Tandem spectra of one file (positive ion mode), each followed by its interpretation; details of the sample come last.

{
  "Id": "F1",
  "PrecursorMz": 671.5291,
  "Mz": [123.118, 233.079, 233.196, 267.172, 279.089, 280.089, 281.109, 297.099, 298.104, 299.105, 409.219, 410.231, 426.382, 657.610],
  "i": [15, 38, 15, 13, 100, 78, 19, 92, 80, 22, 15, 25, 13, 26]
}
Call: By mass alone: 123.118 C9H15+. No formula scored well. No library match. Retention time: 987 s.

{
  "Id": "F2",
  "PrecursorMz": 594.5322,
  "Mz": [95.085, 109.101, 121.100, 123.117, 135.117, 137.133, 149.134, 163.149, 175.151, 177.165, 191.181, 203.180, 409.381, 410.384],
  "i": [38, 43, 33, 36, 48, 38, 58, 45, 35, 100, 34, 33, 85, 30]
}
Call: By mass alone: 163.149 C12H19+, 137.133 C10H17+, 135.117 C10H15+, 123.117 C9H15+. No formula scored well. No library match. Retention time: 991 s.

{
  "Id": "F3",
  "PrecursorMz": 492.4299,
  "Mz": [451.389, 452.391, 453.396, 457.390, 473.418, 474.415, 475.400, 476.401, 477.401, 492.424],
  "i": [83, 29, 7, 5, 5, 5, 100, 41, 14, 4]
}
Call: Losses from the precursor: NH3 to 475.400. Tentative formulas, best first: C28H59KN3O+, score 0.08. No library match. Retention time: 992 s.

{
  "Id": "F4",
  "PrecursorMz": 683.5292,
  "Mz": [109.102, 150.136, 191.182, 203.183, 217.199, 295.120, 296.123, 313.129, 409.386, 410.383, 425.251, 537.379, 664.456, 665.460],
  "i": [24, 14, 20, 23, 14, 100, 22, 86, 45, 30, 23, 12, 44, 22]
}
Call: By mass alone: 109.102 C8H13+. No formula scored well. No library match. Retention time: 1009 s.

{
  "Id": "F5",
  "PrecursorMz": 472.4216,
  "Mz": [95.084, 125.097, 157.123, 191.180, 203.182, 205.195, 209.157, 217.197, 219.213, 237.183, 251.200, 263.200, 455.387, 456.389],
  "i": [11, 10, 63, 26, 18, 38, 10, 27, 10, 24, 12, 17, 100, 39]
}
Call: Ion formula probably C31H54NO2+. (p = 0.52). Retention time: 1041 s.
Peak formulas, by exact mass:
  455.387: C31H51O2+ (loss of NH3)
  263.200: C17H27O2+
  251.200: C16H27O2+
  237.183: C15H25O2+
  217.197: C16H25+
  205.195: C15H25+
  191.180: C14H23+
  157.123: C9H17O2+
  125.097: C8H13O+
  95.084: C7H11+

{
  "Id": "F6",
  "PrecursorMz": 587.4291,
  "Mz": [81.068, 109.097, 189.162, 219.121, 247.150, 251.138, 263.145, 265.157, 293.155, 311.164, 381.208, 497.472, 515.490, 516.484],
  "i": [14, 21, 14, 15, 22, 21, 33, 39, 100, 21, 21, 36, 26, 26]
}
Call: Ion formula probably C36H59O6+. (p = 0.66). Retention time: 1060 s.
Peak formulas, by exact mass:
  311.164: C20H23O3+
  293.155: C20H21O2+
  265.157: C19H21O+
  263.145: C19H19O+
  247.150: C19H19+
  219.121: C10H19O5+
  189.162: C14H21+
  81.068: C6H9+

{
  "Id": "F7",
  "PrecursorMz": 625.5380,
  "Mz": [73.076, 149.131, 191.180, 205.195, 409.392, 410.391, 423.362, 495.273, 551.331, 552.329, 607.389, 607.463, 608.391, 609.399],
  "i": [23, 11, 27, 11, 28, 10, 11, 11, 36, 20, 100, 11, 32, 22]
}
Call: By mass alone: 73.076 C3H9N2+. No formula scored well. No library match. Retention time: 1065 s.

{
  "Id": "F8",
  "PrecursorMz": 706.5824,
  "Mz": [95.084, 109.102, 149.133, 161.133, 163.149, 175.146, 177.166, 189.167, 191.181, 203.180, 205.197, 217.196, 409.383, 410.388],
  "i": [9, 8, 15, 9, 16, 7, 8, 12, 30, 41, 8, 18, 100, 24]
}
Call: By mass alone: 163.149 C12H19+, 149.133 C11H17+, 109.102 C8H13+. No formula scored well. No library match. Retention time: 1068 s.

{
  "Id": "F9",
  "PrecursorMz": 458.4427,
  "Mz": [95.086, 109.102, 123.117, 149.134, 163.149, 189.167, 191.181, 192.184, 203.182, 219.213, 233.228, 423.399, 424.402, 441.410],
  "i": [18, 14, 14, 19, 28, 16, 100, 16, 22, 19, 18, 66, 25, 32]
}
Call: By mass alone: 163.149 C12H19+, 149.134 C11H17+, 123.117 C9H15+, 109.102 C8H13+, 95.086 C7H11+. No formula scored well. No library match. Retention time: 1070 s.

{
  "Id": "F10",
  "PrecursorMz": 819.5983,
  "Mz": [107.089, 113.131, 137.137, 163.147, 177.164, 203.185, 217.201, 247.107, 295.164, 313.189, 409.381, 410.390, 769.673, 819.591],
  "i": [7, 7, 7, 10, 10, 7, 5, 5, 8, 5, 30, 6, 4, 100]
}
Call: By mass alone: 113.131 C8H17+. No formula scored well. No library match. Retention time: 1098 s.

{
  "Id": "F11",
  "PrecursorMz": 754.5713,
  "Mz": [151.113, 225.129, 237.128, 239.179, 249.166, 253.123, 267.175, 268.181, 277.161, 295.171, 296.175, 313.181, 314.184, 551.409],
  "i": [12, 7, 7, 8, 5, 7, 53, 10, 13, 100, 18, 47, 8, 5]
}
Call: By mass alone: 151.113 C10H15O+. Tentative formulas, best first: C43H81NO7P+, score 0.26. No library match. Retention time: 1100 s.

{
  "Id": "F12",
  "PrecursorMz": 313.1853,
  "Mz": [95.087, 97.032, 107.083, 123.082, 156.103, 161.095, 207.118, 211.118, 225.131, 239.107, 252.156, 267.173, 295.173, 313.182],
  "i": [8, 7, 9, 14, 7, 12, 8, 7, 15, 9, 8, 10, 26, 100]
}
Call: Losses from the precursor: H2O to 295.173. By mass alone: 95.087 C7H11+. No formula scored well. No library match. Retention time: 1101 s.

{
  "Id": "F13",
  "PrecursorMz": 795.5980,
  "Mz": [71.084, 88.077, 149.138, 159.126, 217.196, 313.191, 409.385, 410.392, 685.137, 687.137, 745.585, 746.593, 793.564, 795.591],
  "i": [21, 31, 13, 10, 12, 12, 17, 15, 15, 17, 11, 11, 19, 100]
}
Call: By mass alone: 149.138 C5H17N4O+, 88.077 C4H10NO+, 71.084 C5H11+. No formula scored well. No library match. Retention time: 1101 s.

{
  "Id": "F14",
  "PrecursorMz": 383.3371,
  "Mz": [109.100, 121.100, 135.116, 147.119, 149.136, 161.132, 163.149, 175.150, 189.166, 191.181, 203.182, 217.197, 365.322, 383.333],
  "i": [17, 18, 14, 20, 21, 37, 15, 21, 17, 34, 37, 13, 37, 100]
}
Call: By mass alone: 163.149 C12H19+. No formula scored well. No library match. Retention time: 1104 s.

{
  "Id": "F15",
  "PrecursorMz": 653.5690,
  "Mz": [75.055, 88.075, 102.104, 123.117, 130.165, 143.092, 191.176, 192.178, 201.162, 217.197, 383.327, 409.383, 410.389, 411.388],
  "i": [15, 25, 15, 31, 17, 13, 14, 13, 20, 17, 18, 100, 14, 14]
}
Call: By mass alone: 102.104 C4H12N3+, 88.075 C4H10NO+, 75.055 C2H7N2O+. No formula scored well. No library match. Retention time: 1140 s.

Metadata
Source: Euphorbia myrsinites
Acquired on: Maxis II q-TOF
Preparation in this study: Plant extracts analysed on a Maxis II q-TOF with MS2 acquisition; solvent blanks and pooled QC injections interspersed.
Sample: material: stem
Data set: Various plant parts
Tags: Euphorbia, LC-MS
